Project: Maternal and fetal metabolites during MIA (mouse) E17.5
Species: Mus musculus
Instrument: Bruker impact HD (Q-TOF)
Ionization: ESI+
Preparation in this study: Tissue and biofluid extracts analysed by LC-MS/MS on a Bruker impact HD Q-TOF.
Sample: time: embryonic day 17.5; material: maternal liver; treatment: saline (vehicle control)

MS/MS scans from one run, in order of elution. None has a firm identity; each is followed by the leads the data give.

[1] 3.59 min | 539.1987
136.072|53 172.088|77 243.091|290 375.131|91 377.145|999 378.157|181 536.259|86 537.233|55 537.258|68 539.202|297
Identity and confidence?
Best ion formula, uncertain: C23H31N4O11+.
Ranked candidates for C23H30N4O11 [M+H]+: Cc1cc2nc3c(=O)[nH]c(=O)nc-3n(CC(O)C(O)C(O)COC3OC(CO)C(O)C(O)C3O)c2cc1C, p=0.20; Cc1cc2nc3c(=O)[nH]c(=O)nc-3n(CCC(O)C(O)C(O)OC3OC(CO)C(O)C(O)C3O)c2cc1C, p=0.07; none of these, p=0.73
Fragment ions: 136.072 C3H10N3O3+; 172.088 C10H10N3+; 243.091 C14H13NO3+•; 378.157 C19H24NO7+; 539.202 C23H31N4O11+ (precursor)

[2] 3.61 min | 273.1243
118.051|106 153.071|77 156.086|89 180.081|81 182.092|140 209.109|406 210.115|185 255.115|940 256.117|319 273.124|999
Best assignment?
Best ion formula, uncertain: C15H17N2O3+.

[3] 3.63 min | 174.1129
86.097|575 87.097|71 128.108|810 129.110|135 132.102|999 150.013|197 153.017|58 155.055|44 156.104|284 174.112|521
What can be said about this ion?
Likely formula C8H15NO3 ([M+H]+, ion C8H16NO3+). This scan alone may not settle the call.
Ranked candidates for C8H15NO3 [M+H]+: N-acetyl-l-leucine, CC(=O)NC(CC(C)C)C(=O)O, p=0.16; N-Acetyl-allo-isoleucine, CCC(C)C(NC(C)=O)C(=O)O, p=0.11; N-acetyl-d-norleucine, CCCCC(NC(C)=O)C(=O)O, p=0.06; none of these, p=0.67
Fragment ions: 86.097 C5H12N+; 128.108 C7H14NO+; 132.102 C6H14NO2+; 174.112 C8H16NO3+ (precursor)

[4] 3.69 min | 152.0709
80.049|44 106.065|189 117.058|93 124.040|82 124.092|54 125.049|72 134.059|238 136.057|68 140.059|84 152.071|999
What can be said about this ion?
Likely formula C8H9NO2 ([M+H]+, ion C8H10NO2+).

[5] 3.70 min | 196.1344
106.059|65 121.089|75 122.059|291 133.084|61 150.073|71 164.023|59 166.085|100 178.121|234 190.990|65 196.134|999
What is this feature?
Best ion formula, uncertain: C11H18NO2+.

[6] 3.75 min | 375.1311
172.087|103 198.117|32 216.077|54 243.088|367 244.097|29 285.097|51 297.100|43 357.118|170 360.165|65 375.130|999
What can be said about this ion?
Likely formula C17H18N4O6 ([M+H]+, ion C17H19N4O6+). Likely class: Pteridines and derivatives.
Ranked candidates for C17H18N4O6 [M+H]+: Cc1cc2nc3c(=O)[nH]c(=O)nc-3n(CC3OC(O)C(O)C3O)c2cc1C, p=0.12; Vitamin B2 aldehyde, Cc1cc2nc3c(=O)[nH]c(=O)nc-3n(CC(O)C(O)C(O)C=O)c2cc1C, p=0.11; 1-(a-ribofuranosyl)-lumichrome, Cc1cc2nc3c(=O)[nH]c(=O)n(C4OC(CO)C(O)C4O)c3nc2cc1C, p=0.11; Cc1cc2nc3c(=O)n(C4OC(CO)C(O)C4O)c(=O)nc-3[nH]c2cc1C (in silico), p=0.04; none of these, p=0.62
Fragment ions: 172.087 C10H10N3+; 216.077 C11H10N3O2+; 243.088 C12H11N4O2+; 244.097 C14H14NO3+; 285.097 C14H13N4O3+; 297.100 C15H13N4O3+; 375.130 C17H19N4O6+ (precursor)

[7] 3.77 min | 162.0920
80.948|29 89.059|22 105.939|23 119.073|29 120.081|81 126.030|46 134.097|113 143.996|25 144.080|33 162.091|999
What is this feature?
Likely formula C10H11NO ([M+H]+, ion C10H12NO+).
Ranked candidates for C10H11NO [M+H]+: 1-methyl-2,4-dihydroquinolizin-3-one, CC1=C2C=CC=CN2CC(=O)C1, p=0.24; C=C(C)c1ccnc(C(C)=O)c1, p=0.13; 1-(6,7-dihydro-5H-cyclopenta[c]pyridin-4-yl)ethanone, CC(=O)c1cncc2c1CCC2, p=0.07; C=C(C)c1cc(C(C)=O)ccn1, p=0.06; none of these, p=0.50
Fragment ions: 119.073 C8H9N+•; 120.081 C8H10N+; 134.097 C9H12N+; 162.091 C10H12NO+ (precursor)

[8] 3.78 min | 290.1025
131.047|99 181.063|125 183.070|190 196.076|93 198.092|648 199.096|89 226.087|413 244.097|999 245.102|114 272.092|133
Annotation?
Likely formula C15H15NO5 ([M+H]+, ion C15H16NO5+).
Fragment ions: 196.076 C13H10NO+; 198.092 C13H12NO+; 226.087 C14H12NO2+; 244.097 C14H14NO3+; 272.092 C15H14NO4+

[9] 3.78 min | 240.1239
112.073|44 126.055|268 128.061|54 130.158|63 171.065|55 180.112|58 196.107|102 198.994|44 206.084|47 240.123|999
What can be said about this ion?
Best ion formula, uncertain: C12H18NO4+. This ion alone may not settle the call.

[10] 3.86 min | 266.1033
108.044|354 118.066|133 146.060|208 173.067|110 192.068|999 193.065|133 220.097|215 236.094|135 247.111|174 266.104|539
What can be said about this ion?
Best ion formula, uncertain: C13H16NO5+.

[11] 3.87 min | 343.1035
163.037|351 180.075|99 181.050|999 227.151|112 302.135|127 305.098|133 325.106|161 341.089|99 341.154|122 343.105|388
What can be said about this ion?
Likely formula C15H18O9 ([M+H]+, ion C15H19O9+).

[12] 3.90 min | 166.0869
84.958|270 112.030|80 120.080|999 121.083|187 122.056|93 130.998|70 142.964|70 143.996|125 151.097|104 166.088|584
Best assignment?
The ion is C9H12NO2+. This scan alone may not settle the call.

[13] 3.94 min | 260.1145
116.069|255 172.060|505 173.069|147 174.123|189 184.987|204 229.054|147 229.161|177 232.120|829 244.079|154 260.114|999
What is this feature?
Neutral losses: CO to 232.120.

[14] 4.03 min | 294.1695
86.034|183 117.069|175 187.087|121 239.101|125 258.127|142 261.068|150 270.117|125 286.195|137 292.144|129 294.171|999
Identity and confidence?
Best ion formula, uncertain: C16H24NO4+. This scan alone may not settle the call.

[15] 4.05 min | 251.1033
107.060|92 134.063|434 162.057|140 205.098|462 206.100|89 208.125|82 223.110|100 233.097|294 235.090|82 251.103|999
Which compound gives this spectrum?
The ion is C12H15N2O4+.
